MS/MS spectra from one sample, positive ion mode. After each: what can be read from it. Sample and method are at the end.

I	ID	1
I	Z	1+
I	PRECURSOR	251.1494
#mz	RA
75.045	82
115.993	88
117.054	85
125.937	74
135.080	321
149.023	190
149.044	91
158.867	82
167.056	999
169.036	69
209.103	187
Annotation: No confident formula. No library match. The spectrum may be mixed. Retention time: 173 s.

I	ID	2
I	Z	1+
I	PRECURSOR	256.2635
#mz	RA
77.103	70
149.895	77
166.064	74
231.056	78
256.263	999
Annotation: Tentative composition C16H34NO+. Retention time: 173 s.

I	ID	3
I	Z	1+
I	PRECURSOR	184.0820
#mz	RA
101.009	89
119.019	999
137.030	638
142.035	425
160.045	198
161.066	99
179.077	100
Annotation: Reads as magnesium adduct ion (MgC7H14NO3+). (p = 0.67). Retention time: 177 s.

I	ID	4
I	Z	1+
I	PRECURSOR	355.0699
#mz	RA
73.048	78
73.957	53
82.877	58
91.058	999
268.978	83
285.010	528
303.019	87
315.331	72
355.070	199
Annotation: Likely siloxane background ion. (p = 0.95). Retention time: 176 s.

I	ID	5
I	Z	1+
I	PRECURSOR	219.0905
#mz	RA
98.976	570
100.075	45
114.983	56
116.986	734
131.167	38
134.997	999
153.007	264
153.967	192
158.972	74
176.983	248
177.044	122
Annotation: Reads as calcium adduct ion (CaC8H19O4+). (p = 0.91). Retention time: 176 s.

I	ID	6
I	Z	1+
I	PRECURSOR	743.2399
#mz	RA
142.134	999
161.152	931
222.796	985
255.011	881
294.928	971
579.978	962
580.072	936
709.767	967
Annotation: Tentative composition C33H43O19+. This scan alone may not settle the call. Much of the strong signal is not assigned to this ion. Retention time: 172 s.

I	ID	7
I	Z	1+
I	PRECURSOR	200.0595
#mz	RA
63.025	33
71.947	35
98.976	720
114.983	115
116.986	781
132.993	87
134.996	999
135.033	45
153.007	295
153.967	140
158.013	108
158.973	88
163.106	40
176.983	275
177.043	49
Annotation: Reads as calcium adduct ion (CaC8H13N2Na+). (p = 0.68). Retention time: 173 s.

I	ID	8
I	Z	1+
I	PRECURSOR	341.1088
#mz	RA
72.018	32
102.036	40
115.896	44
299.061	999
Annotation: Likely siloxane background ion. This scan alone may not settle the call. (p = 0.93). Retention time: 176 s.

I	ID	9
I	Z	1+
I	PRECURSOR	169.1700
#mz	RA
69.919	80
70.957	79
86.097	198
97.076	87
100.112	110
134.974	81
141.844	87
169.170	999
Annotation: Ion C10H21N2+, likely [M+H]+ of C10H20N2; structure open. (p = 0.74) The spectrum may be mixed. Retention time: 176 s.
Possible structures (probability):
4-Piperidinopiperidine, C1CCN(C2CCNCC2)CC1 as [M+H]+: 0.35
1-cyanopropan-2-yl(triethyl)azanium, CC[N+](CC)(CC)C(C)CC#N as [M]+: 0.03
none of these: 0.62
Peak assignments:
169.170 precursor
100.112 C6H14N+ (loss of C4H7N)
97.076 C5H9N2+ (loss of C5H12)
86.097 C5H12N+ (loss of C5H9N)

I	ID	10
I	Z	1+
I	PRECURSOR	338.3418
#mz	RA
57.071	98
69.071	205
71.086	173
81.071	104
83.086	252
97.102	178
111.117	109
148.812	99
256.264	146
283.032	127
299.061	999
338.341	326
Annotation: Ion formula C22H44NO+; adduct and structure open. Likely class: Fatty Acyls. (p = 0.98). Retention time: 176 s.
Peak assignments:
338.341 precursor
256.264 C16H34NO+ (loss of C6H10)
111.117 C8H15+
97.102 C7H13+
83.086 C6H11+
81.071 C6H9+
71.086 C5H11+
69.071 C5H9+
57.071 C4H9+

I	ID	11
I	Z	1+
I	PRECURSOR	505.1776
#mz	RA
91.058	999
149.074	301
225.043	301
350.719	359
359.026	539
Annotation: Likely siloxane background ion. This scan alone may not settle the call. (p = 0.93). Retention time: 173 s.

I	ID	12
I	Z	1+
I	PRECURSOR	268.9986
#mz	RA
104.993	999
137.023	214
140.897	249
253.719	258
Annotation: Reads as salt cluster ion (C6H9O6Na4+). This scan alone may not settle the call. (p = 0.95) The spectrum may be mixed. Retention time: 176 s.

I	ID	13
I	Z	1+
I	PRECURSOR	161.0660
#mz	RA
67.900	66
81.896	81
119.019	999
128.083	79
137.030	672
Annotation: Reads as magnesium adduct ion (MgC5H13O4+). This scan alone may not settle the call. (p = 0.79). Retention time: 175 s.

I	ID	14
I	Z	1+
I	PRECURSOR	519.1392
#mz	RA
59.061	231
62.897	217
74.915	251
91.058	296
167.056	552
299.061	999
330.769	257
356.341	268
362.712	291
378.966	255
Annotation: Likely siloxane background ion. This scan alone may not settle the call. (p = 0.93). Retention time: 173 s.

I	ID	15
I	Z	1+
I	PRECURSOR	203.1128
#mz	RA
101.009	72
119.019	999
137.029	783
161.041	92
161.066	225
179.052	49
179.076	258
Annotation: Reads as magnesium adduct ion (MgC8H19O4+). (p = 0.80). Retention time: 177 s.

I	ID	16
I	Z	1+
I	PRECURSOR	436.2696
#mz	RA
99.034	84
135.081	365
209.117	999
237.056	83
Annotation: Tentative composition C24H38NO6+. (p = 0.51). Retention time: 176 s.
Peak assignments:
237.056 C15H9O3+
209.117 C12H17O3+
135.081 C9H11O+

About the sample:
Species: Homo sapiens
Mass spectrometer: Thermo Scientific Q Exactive Orbitrap
Study design: Phase I dose-escalation trial of intracerebroventricular transplantation of allogeneic neural stem cells in patients with secondary progressive multiple sclerosis. CSF was profiled by metabolomics and lipidomics at run-in and at follow-up times after transplantation to see time and dose responses.
Run details: material: cerebrospinal fluid; time: 12 months after transplantation; treatment: intracerebroventricular transplantation of allogeneic neural stem cells; method: lipidomics positive mode; clinical group: secondary progressive multiple sclerosis
Data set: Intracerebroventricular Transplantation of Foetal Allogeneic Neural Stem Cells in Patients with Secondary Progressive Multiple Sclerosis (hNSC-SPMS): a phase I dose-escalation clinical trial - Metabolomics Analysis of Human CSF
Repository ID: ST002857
